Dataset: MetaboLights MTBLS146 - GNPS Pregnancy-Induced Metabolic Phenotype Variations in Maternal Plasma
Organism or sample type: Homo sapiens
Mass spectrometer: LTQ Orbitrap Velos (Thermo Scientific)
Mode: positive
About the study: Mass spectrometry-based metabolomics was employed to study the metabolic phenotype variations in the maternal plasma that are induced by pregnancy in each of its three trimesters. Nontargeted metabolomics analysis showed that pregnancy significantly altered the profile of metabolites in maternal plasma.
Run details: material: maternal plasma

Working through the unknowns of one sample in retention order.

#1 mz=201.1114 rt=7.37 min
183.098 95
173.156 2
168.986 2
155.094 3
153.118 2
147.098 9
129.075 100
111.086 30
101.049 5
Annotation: Tentative composition C10H17O4+. This scan alone may not settle the call. Much of the strong signal is not assigned to this ion.

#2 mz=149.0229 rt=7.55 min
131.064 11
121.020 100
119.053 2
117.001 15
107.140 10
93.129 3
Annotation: Tentative composition C8H5O3+. This scan alone may not settle the call. Much of the strong signal is not assigned to this ion.

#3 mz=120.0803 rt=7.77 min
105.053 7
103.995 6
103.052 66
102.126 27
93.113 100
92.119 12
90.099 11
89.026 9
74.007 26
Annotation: Ion formula C8H10N+; adduct and structure open. This scan alone may not settle the call. Much of the strong signal is not assigned to this ion.

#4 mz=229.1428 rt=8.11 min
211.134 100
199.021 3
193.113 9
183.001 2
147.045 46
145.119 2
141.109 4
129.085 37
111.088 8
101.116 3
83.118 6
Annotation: Tentative composition C12H21O4+.
Peak formulas, by exact mass: m/z 211.134 C12H19O3+

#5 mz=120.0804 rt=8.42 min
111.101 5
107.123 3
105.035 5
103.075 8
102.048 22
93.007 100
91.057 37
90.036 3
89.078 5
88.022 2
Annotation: Tentative composition C8H10N+. This scan alone may not settle the call. Much of the strong signal is not assigned to this ion.

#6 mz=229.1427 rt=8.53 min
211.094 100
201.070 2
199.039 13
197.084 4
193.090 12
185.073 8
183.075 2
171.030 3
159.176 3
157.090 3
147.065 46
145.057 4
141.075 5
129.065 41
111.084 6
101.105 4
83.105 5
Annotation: Tentative composition C12H21O4+. This scan alone may not settle the call. Much of the strong signal is not assigned to this ion.

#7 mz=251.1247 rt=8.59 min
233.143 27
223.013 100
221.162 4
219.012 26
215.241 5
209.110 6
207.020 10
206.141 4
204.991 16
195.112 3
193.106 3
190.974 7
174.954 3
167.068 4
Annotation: Tentative composition C12H20NaO4+. Another ion of the same compound would help confirm this. Much of the strong signal is not assigned to this ion.

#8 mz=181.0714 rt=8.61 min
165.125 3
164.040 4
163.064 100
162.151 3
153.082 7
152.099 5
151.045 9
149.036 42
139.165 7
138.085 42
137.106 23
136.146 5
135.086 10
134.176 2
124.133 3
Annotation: Tentative composition C7H9N4O2+.
